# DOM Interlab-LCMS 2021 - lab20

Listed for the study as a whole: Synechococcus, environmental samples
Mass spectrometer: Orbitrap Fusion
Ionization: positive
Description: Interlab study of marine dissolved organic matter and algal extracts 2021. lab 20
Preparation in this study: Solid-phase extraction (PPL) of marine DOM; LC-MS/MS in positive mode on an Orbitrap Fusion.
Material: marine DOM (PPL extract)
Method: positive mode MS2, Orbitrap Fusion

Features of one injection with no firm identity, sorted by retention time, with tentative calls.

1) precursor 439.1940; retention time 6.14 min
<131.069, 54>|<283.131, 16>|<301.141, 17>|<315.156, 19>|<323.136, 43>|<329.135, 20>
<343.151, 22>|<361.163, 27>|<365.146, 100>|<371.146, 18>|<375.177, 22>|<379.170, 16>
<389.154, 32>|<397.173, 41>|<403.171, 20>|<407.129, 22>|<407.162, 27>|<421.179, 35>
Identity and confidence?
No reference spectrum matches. Formula: undetermined. Neutral losses: 2 H2O to 403.171, CH2O2 + H2O to 375.177. Low-mass fragments fit 131.069 C6H11O3+.

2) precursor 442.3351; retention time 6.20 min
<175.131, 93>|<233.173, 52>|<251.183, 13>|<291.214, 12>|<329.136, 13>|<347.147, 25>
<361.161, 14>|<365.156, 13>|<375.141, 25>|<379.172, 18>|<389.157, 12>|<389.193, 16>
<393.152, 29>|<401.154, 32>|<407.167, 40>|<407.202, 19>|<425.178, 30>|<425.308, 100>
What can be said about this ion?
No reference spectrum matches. Formula: undetermined. Neutral losses: NH3 to 425.308.

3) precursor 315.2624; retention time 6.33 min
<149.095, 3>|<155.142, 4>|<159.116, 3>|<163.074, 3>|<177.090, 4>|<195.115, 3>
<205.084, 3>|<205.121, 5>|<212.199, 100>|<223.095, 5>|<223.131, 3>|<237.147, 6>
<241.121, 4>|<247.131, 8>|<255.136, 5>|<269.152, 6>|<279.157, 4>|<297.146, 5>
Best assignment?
Likely formula C17H34N2O3 ([M+H]+, ion C17H35N2O3+).
Annotated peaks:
  155.142: C10H19O+
  212.199: C13H26NO+

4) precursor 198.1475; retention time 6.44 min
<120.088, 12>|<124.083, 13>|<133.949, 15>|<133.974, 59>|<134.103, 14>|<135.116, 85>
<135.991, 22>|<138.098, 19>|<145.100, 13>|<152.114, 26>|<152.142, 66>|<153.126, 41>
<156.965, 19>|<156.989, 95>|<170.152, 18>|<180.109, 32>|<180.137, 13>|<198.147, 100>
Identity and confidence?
Best ion formula, uncertain: C11H20NO2+.

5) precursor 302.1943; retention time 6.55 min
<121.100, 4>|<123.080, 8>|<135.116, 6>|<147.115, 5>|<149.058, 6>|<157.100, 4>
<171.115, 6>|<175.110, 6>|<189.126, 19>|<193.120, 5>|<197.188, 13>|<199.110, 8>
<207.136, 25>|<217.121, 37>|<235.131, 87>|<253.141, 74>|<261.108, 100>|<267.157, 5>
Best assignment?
Likely formula C15H24O5 ([M+NH4]+, ion C15H28NO5+).
Annotated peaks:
  121.100: C9H13+
  123.080: C8H11O+
  135.116: C10H15+
  147.115: C11H15+
  149.058: C9H9O2+
  157.100: C12H13+
  171.115: C13H15+
  175.110: C12H15O+
  189.126: C13H17O+
  193.120: C12H17O2+
  197.188: C13H25O+
  199.110: C14H15O+
  207.136: C13H19O2+ loss of C2H9NO3
  217.121: C14H17O2+ loss of CH11NO3
  235.131: C14H19O3+ loss of CH9NO2
  253.141: C14H21O4+ loss of CH7NO
  267.157: C15H23O4+ loss of H2O + NH3

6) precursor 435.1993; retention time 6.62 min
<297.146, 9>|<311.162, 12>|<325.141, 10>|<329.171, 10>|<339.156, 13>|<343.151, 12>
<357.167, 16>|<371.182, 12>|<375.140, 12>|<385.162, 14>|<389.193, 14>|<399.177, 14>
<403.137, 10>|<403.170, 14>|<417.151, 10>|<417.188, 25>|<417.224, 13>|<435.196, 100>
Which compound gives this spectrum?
Likely formula C23H30O8 ([M+H]+, ion C23H31O8+).
Annotated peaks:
  297.146: C19H21O3+
  311.162: C20H23O3+
  325.141: C20H21O4+
  329.171: C20H25O4+
  339.156: C21H23O4+ loss of C2H8O4
  343.151: C20H23O5+ loss of C3H8O3
  357.167: C21H25O5+ loss of C2H6O3
  371.182: C22H27O5+ loss of CH2O2 + H2O
  375.140: C20H23O7+ loss of C3H8O
  385.162: C22H25O6+ loss of CH6O2
  389.193: C22H29O6+ loss of CH2O2
  399.177: C23H27O6+ loss of 2 H2O
  417.188: C23H29O7+ loss of H2O
  435.196: C23H31O8+ (precursor)

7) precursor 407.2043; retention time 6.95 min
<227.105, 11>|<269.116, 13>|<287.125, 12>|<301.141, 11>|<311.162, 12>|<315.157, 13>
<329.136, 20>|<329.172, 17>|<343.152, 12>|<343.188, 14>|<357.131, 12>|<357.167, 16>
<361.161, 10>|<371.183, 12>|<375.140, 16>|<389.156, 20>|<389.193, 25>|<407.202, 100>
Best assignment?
Likely formula C22H30O7 ([M+H]+, ion C22H31O7+).
Annotated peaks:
  227.105: C15H15O2+
  287.125: C17H19O4+
  301.141: C18H21O4+
  311.162: C20H23O3+ loss of C2H8O4
  315.157: C19H23O4+ loss of C3H8O3
  329.136: C19H21O5+ loss of C3H10O2
  329.172: C20H25O4+ loss of C2H6O3
  343.152: C20H23O5+ loss of C2H8O2
  343.188: C21H27O4+ loss of CH2O2 + H2O
  357.167: C21H25O5+ loss of CH6O2
  371.183: C22H27O5+ loss of 2 H2O
  389.193: C22H29O6+ loss of H2O
  407.202: C22H31O7+ (precursor)

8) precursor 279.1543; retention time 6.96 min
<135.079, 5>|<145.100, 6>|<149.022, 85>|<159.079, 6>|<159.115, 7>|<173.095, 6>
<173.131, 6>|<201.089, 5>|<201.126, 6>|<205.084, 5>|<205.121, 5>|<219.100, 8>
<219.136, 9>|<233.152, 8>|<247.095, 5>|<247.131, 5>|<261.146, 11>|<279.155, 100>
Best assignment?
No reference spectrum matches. Formula: undetermined.

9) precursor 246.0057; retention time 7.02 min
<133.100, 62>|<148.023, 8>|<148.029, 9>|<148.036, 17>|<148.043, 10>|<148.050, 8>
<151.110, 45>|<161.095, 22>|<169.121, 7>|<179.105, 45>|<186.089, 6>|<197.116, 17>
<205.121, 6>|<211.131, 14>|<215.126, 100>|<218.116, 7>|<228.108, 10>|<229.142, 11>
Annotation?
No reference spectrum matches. Formula: undetermined.

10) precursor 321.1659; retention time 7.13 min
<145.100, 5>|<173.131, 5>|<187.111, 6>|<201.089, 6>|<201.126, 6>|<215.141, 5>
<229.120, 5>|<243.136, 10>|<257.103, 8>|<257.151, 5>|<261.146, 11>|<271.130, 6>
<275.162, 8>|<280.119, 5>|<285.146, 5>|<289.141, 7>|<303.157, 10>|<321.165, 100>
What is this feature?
Likely formula C16H26O5 ([M+Na]+, ion C16H26NaO5+). Another ion of the same compound would help confirm this.
Annotated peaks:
  145.100: C11H13+
  173.131: C13H17+
  187.111: C13H15O+
  201.089: C13H13O2+
  201.126: C14H17O+
  215.141: C15H19O+
  229.120: C15H17O2+ loss of CH9NaO3
  243.136: C16H19O2+ loss of H7NaO3
  261.146: C16H21O3+ loss of H5NaO2
  321.165: C16H26NaO5+ (precursor)

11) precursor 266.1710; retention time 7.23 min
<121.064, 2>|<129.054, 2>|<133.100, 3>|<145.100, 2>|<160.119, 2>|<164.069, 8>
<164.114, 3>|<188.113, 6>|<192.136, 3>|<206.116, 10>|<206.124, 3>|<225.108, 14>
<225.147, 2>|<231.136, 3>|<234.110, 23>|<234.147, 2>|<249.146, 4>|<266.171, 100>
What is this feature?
The ion is C13H25NNaO3+. Another ion of the same compound would help confirm this.

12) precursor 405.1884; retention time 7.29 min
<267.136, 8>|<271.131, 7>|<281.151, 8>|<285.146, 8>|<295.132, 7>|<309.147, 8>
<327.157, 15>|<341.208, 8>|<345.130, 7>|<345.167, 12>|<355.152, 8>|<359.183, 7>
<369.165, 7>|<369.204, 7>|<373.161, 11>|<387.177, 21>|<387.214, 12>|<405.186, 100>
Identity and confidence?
Likely formula C22H28O7 ([M+H]+, ion C22H29O7+).
Annotated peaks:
  267.136: C18H19O2+
  271.131: C17H19O3+
  281.151: C19H21O2+
  285.146: C18H21O3+
  309.147: C20H21O3+ loss of C2H8O4
  327.157: C20H23O4+ loss of C2H6O3
  345.130: C19H21O6+ loss of C3H8O
  345.167: C20H25O5+ loss of C2H4O2
  355.152: C21H23O5+ loss of CH6O2
  359.183: C21H27O5+ loss of CH2O2
  373.161: C21H25O6+ loss of CH4O
  387.177: C22H27O6+ loss of H2O
  405.186: C22H29O7+ (precursor)

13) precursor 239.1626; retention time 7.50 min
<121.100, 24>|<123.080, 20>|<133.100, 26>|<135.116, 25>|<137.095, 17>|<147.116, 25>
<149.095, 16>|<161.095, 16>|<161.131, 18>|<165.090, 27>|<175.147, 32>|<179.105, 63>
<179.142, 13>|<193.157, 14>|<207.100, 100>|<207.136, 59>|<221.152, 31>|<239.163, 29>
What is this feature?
The ion is C14H23O3+.
Annotated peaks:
  121.100: C9H13+
  123.080: C8H11O+
  133.100: C10H13+
  135.116: C10H15+
  137.095: C9H13O+
  147.116: C11H15+ loss of C3H8O3
  149.095: C10H13O+ loss of C4H10O2
  161.095: C11H13O+ loss of C3H10O2
  161.131: C12H17+ loss of C2H6O3
  165.090: C10H13O2+ loss of C4H10O
  175.147: C13H19+ loss of CH2O2 + H2O
  179.105: C11H15O2+ loss of C3H8O
  179.142: C12H19O+ loss of C2H4O2
  193.157: C13H21O+ loss of CH2O2
  207.136: C13H19O2+ loss of CH4O
  221.152: C14H21O2+ loss of H2O
  239.163: C14H23O3+ (precursor)

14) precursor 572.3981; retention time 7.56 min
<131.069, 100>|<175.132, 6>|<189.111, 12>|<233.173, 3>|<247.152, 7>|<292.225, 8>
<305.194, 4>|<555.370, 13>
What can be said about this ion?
Likely formula C27H54O11 ([M+NH4]+, ion C27H58NO11+).
Annotated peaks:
  131.069: C6H11O3+
  175.132: C9H19O3+
  189.111: C9H17O4+
  247.152: C12H23O5+
  292.225: C18H30NO2+
  305.194: C15H29O6+
  555.370: C27H55O11+ loss of NH3
Candidates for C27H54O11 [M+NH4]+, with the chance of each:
  CC(O)COC(C)COC(C)COC(C)COC(C)COC(C)COC(C)COC(C)COC(C)C(=O)O (in silico): 0.11
  CC(O)COC(C)COC(C)COC(C)COC(C)COC(C)COC(C)COC(C)COCCC(=O)O: 0.05
  CC(O)COC(C)COC(C)COC(C)C(=O)OC(C)COC(C)COC(C)COC(C)COC(C)CO: 0.03
  none of these: 0.81

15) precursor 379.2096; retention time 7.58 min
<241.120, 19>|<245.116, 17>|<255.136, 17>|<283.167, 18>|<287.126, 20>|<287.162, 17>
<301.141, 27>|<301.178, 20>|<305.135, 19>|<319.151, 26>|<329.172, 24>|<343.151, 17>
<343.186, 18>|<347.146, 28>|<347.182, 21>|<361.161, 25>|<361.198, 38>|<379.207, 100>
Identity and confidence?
Best ion formula, uncertain: C21H31O6+.
Annotated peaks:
  245.116: C15H17O3+
  283.167: C19H23O2+ loss of C2H8O4
  287.162: C18H23O3+ loss of C3H8O3
  301.141: C18H21O4+ loss of C3H10O2
  301.178: C19H25O3+ loss of C2H6O3
  319.151: C18H23O5+ loss of C3H8O
  329.172: C20H25O4+ loss of CH6O2
  347.182: C20H27O5+ loss of CH4O
  361.198: C21H29O5+ loss of H2O
  379.207: C21H31O6+ (precursor)
